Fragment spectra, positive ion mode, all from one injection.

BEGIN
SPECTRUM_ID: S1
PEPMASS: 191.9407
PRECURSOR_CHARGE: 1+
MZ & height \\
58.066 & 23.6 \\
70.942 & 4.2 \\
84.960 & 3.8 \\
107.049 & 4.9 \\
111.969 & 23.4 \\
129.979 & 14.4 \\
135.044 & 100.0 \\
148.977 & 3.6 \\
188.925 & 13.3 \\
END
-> Likely inorganic or metal-containing ion. Retention 380 s.

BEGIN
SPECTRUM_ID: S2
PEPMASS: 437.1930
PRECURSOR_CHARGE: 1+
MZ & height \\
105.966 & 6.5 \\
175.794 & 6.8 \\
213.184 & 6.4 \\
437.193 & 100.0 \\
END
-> Ion formula probably C24H30NaO6+. Retention 145 s.

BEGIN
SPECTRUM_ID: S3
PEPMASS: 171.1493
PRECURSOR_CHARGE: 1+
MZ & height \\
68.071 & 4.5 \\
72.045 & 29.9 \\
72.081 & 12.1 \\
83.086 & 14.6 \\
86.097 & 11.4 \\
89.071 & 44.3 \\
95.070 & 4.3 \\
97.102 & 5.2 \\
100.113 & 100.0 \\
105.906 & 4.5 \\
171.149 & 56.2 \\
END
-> C9H19N2O+; most likely C9H18N2O as [M+H]+. No structure assigned. Retention 643 s.
Peak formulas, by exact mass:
- 72.045 = C3H6NO+ (loss of C6H13N)
- 72.081 = C4H10N+ (loss of C5H9NO)
- 83.086 = C6H11+ (loss of C3H8N2O)
- 86.097 = C5H12N+ (loss of C4H7NO)
- 89.071 = C3H9N2O+ (loss of C6H10)
- 97.102 = C7H13+ (loss of C2H6N2O)
- 100.113 = C6H14N+ (loss of C3H5NO)
- 171.149 = C9H19N2O+ (precursor)

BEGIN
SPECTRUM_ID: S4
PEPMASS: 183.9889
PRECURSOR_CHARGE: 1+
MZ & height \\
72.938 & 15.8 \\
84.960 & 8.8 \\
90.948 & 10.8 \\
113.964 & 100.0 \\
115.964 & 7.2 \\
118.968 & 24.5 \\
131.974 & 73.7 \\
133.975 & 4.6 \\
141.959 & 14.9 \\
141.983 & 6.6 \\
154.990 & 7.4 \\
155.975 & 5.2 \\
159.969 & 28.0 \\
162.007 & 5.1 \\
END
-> Likely inorganic or metal-containing ion. Retention 857 s.

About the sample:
Organism listed for the study: Rattus norvegicus
MS platform: Q Exactive
Method: wash method
Dataset: ONR Primary - Stool and Plasma
Repository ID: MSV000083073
